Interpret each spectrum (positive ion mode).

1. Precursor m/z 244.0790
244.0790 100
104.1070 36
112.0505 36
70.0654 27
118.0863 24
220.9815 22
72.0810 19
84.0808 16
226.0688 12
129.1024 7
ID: Ion C8H15NNaO6+, likely [M+Na]+ of C8H15NO6; structure open. Elutes at 0.3 min.
Peak assignments: 244.0790: C8H15NNaO6+ precursor | 226.0688: C8H13NNaO5+ (loss of H2O) | 118.0863: C5H12NO2+ | 104.1070: C5H14NO+ | 84.0808: C5H10N+ | 72.0810: C4H10N+ | 70.0654: C4H8N+
Candidates for C8H15NO6 [M+Na]+, with the chance of each: CN(C=O)C1C(O)OC(CO)C(O)C1O, p=0.30 | N-acetylglucosamine, CC(=O)NC1C(O)OC(CO)C(O)C1O, p=0.08 | N-Acetyl-D-Mannosamine, CC(=O)NC(C=O)C(O)C(O)C(O)CO, p=0.06 | other, p=0.56

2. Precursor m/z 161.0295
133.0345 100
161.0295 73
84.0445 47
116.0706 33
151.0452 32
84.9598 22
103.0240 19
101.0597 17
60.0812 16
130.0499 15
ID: Reads as magnesium adduct ion (MgC4H9O5+). A better scan would help confirm this. Elutes at 0.3 min.

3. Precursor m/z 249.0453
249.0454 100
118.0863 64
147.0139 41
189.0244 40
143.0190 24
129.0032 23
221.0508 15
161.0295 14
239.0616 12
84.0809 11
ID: Losses from the precursor: CO to 221.0508, C2H4O2 to 189.0244. Ranked ion formulas (unconfirmed): C8H14N2O3PS+ (score 0.16, explains 62%); C9H14ClN2O2S+ (score 0.09, explains 54%). Elutes at 0.3 min.

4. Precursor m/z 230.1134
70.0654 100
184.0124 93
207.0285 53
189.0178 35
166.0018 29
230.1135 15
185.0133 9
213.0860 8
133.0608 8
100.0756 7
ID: [M+H]+ of C9H15N3O4; a weak lead is prolylasparagine, NC(=O)CC(NC(=O)C1CCCN1)C(=O)O or something close to it. Some main peaks are unassigned, so the spectrum may be mixed. Elutes at 0.3 min.

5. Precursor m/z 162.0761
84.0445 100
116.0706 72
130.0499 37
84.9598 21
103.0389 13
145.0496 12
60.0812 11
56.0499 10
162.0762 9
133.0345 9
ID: [M+H]+ of C6H11NO4, probably Glutamic acid gamma methyl ester, COC(=O)CCC(N)C(=O)O. Likely class: Carboxylic acids and derivatives. Elutes at 0.3 min.
Peak assignments: 162.0762: C6H12NO4+ precursor | 145.0496: C6H9O4+ (loss of NH3) | 130.0499: C5H8NO3+ (loss of CH4O) | 116.0706: C5H10NO2+ (loss of CH2O2) | 103.0389: C4H7O3+ (loss of C2H5NO) | 84.0445: C4H6NO+ (loss of C2H6O3) | 60.0812: C3H10N+ | 56.0499: C3H6N+
Candidates for C6H11NO4 [M+H]+, with the chance of each: Glutamic acid gamma methyl ester, COC(=O)CCC(N)C(=O)O, p=0.85 | other, p=0.15

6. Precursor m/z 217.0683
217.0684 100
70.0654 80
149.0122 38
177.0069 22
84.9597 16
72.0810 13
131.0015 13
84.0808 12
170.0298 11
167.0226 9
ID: Fragments with one fitting formula: 70.0654 C4H8N+. Possible markers: 70.0654 (proline immonium). Elutes at 0.3 min.

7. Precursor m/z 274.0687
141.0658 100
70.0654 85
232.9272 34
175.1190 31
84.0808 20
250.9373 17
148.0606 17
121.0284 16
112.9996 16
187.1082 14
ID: Fragments with one fitting formula: 148.0606 C5H10NO4+, 141.0658 C6H9N2O2+, 84.0808 C5H10N+, 70.0654 C4H8N+. Possible markers: 84.0808 (lysine or pipecolate immonium), 70.0654 (proline immonium). Elutes at 0.3 min.

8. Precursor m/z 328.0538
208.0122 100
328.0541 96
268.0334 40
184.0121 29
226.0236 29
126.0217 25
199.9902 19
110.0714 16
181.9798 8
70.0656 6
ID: Losses from the precursor: C2H4O2 to 268.0334. Fragments with one fitting formula: 110.0714 C5H8N3+, 70.0656 C4H8N+. Possible markers: 110.0714 (histidine immonium). Elutes at 0.3 min.

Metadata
Organism or sample type: Mus musculus
MS platform: Q Exactive
Preparation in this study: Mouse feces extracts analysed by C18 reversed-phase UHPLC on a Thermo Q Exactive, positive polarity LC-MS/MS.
This injection: genotype: Fpr1 knockout; medium: high-fat diet; material: feces
Data set: SEED - Fpr1
